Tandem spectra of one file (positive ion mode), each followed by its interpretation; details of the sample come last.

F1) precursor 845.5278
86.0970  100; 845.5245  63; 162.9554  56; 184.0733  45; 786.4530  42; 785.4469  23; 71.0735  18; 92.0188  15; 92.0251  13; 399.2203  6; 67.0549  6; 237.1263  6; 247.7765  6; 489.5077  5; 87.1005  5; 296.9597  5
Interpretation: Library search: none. No confident formula. Fragments with one fitting formula: 86.0970 C5H12N+, 67.0549 C5H7+. Elutes at 13.0 min.

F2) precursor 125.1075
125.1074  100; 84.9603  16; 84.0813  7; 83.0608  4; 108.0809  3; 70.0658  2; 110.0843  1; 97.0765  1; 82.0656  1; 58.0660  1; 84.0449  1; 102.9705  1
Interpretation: Tentative composition C7H13N2+. Elutes at 24.9 min.

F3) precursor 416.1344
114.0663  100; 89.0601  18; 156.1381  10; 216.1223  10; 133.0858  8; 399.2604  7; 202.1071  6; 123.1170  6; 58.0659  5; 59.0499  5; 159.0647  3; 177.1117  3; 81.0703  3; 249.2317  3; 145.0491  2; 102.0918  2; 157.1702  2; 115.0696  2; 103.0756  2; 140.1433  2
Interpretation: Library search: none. No confident formula. Fragments with one fitting formula: 133.0858 C6H13O3+, 123.1170 C9H15+, 114.0663 C4H8N3O+, 89.0601 C4H9O2+. Commonly read as 89.0601 (polyethylene glycol unit), though other structures fit. Elutes at 1.7 min.

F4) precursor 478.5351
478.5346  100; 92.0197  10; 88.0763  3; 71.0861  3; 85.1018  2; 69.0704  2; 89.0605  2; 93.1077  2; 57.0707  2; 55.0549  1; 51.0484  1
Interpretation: Tentative composition C33H68N+. This scan alone may not settle the call. Elutes at 12.2 min.

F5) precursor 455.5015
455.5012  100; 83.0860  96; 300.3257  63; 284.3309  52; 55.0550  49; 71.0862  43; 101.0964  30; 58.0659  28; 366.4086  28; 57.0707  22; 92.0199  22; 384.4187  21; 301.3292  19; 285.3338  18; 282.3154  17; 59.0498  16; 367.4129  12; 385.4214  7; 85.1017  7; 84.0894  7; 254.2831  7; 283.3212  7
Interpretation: Ion formula C30H64NO+; adduct and structure open. What was isolated is the M+1 isotope of that ion. Estimated probability 0.91. Elutes at 18.3 min.

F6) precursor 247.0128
183.0415  100; 229.0022  62 [C5H11O6P2+ loss of H2O]; 165.0308  35 [C5H10O4P+ loss of H3O3P]; 247.0126  26 [C5H13O7P2+ precursor]; 117.0100  24; 82.9897  23 [H4O3P+]; 83.0497  21 [C5H7O+]; 147.0203  5 [C5H8O3P+ loss of H5O4P]; 135.0212  5 [C4H8O3P+]; 71.0497  4; 119.0860  3; 92.0227  3; 95.0859  2; 189.1609  2; 137.0800  2; 145.8818  2; 90.1214  2
Interpretation: C5H13O7P2+; most likely C5H12O7P2 as [M+H]+. No structure assigned. Estimated probability 0.90. Elutes at 2.4 min.

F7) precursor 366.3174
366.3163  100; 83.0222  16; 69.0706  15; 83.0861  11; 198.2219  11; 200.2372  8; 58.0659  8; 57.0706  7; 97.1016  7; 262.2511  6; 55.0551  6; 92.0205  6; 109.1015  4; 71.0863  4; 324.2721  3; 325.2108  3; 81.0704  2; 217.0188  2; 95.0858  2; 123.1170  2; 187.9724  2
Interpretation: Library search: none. No confident formula. Precursor loses C3H6 to 324.2721. Fragments with one fitting formula: 123.1170 C9H15+, 109.1015 C8H13+, 97.1016 C7H13+, 95.0858 C7H11+, 83.0861 C6H11+, 81.0704 C6H9+, 71.0863 C5H11+, 69.0706 C5H9+, 58.0659 C3H8N+, 57.0706 C4H9+. Elutes at 5.7 min.

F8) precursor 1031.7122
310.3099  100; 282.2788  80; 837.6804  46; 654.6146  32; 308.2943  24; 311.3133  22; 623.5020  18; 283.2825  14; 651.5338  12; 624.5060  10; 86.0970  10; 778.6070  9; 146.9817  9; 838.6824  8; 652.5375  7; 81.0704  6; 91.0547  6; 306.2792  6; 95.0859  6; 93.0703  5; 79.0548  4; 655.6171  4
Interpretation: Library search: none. No confident formula. Fragments with one fitting formula: 95.0859 C7H11+, 93.0703 C7H9+, 91.0547 C7H7+, 86.0970 C5H12N+, 81.0704 C6H9+. Elutes at 16.5 min.

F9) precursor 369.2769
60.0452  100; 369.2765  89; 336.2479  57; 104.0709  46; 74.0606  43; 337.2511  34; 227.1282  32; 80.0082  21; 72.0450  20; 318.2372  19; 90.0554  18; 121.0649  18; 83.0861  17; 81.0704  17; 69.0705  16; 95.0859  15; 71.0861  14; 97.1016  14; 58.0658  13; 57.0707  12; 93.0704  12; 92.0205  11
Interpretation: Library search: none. No confident formula. Precursor loses CH4O to 337.2511. Fragments with one fitting formula: 121.0649 C8H9O+, 104.0709 C4H10NO2+, 97.1016 C7H13+, 95.0859 C7H11+, 93.0704 C7H9+, 90.0554 C3H8NO2+, 83.0861 C6H11+, 81.0704 C6H9+, 74.0606 C3H8NO+, 72.0450 C3H6NO+, 71.0861 C5H11+, 69.0705 C5H9+, 58.0658 C3H8N+. Elutes at 3.9 min.

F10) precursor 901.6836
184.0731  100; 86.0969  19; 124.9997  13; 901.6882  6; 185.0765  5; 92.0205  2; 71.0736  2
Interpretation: Tentative composition C54H95NO7P+. What was isolated is the M+1 isotope of that ion. Estimated probability 0.79. Elutes at 15.9 min.

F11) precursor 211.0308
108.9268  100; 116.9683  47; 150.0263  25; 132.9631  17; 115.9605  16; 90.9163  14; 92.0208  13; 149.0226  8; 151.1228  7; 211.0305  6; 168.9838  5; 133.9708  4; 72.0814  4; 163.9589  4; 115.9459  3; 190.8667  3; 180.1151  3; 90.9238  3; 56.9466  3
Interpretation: Reads as inorganic or metal-containing ion. Estimated probability 0.80. Elutes at 12.6 min.

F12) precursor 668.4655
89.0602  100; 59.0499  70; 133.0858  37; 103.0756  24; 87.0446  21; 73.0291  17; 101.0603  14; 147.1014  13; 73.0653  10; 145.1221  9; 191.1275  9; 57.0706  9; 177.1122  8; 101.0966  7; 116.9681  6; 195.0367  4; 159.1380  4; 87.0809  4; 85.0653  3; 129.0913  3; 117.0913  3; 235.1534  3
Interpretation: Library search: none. No confident formula. Fragments with one fitting formula: 133.0858 C6H13O3+, 103.0756 C5H11O2+, 101.0966 C6H13O+, 101.0603 C5H9O2+, 89.0602 C4H9O2+, 87.0446 C4H7O2+, 73.0653 C4H9O+, 73.0291 C3H5O2+, 57.0706 C4H9+. Commonly read as 133.0858 (polyethylene glycol unit), 89.0602 (polyethylene glycol unit), though other structures fit. Elutes at 2.3 min.

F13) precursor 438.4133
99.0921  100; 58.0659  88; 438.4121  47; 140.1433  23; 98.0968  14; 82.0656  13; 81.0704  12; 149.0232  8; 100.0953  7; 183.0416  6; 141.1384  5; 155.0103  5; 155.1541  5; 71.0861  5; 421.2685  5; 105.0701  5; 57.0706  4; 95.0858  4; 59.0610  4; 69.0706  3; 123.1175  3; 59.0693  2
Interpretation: C27H53N2O2+; most likely C27H52N2O2 as [M+H]+. No structure assigned. What was isolated is the M+1 isotope of that ion. Estimated probability 0.74. Elutes at 4.8 min.

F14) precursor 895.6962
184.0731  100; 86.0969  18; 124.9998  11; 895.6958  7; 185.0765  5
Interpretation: Likely the lipid PC 44:4 (C52H96NO8P, [M+H]+). What was isolated is the M+1 isotope of that ion. Estimated probability 0.84. Elutes at 16.4 min.

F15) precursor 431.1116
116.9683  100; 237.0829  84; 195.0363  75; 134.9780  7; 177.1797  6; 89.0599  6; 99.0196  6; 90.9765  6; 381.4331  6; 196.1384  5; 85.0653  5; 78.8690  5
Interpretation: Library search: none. No confident formula. Fragments with one fitting formula: 99.0196 C3H3N2O2+, 89.0599 C4H9O2+. Elutes at 22.4 min.

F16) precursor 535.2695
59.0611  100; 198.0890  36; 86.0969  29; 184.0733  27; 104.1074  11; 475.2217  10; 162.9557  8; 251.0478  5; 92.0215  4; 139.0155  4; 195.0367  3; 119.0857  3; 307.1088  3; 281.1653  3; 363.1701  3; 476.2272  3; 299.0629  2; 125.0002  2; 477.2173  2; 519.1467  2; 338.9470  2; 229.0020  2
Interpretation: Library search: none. No confident formula. Fragments with one fitting formula: 104.1074 C5H14NO+, 86.0969 C5H12N+. Elutes at 3.6 min.

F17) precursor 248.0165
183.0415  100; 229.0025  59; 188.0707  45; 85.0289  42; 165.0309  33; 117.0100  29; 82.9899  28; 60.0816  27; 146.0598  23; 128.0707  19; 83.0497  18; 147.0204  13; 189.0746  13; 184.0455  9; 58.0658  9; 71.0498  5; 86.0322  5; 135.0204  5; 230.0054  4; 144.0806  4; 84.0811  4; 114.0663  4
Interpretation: Tentative composition C5H13O7P2+. What was isolated is the M+1 isotope of that ion. Elutes at 1.6 min.

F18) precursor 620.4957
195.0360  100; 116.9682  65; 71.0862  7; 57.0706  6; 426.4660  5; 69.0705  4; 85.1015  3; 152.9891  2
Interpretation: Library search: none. No confident formula. Fragments with one fitting formula: 71.0862 C5H11+, 57.0706 C4H9+. Elutes at 17.8 min.

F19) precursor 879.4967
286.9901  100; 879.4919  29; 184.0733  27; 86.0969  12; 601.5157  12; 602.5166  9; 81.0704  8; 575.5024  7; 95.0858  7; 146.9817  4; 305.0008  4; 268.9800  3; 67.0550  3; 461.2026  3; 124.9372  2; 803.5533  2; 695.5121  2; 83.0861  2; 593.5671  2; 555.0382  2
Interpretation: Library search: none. No confident formula. Fragments with one fitting formula: 95.0858 C7H11+, 86.0969 C5H12N+, 81.0704 C6H9+. Elutes at 11.5 min.

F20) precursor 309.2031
309.2033  100 [C16H30NaO4+ precursor]; 109.1015  19 [C8H13+]; 95.0855  11 [C7H11+]; 81.0704  6 [C6H9+]; 69.0704  5 [C5H9+]; 85.0651  5 [C5H9O+]; 83.0861  4 [C6H11+]; 120.9763  3; 145.0468  3 [C4H10NaO4+]; 87.9305  3; 96.9161  3; 273.2193  3
Interpretation: C16H30NaO4+; most likely C16H30O4 as [M+Na]+. No structure assigned. Estimated probability 0.70. Elutes at 3.6 min.

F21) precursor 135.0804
107.0858  100 [C8H11+ loss of CO]; 116.9682  24; 91.0545  16 [C7H7+ loss of C2H4O]; 92.9320  15; 107.0496  13 [C7H7O+ loss of C2H4]; 135.0803  10 [C9H11O+ precursor]; 88.9370  10; 105.0701  9 [C8H9+ loss of CH2O]; 119.0605  4; 79.0548  4; 59.0499  4; 94.0656  3
Interpretation: Tentative composition C9H11O+. Possibly formed in the source. Estimated probability 0.87. Elutes at 4.6 min.

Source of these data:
Species: Homo sapiens
MS platform: Q-Exactive MS
Study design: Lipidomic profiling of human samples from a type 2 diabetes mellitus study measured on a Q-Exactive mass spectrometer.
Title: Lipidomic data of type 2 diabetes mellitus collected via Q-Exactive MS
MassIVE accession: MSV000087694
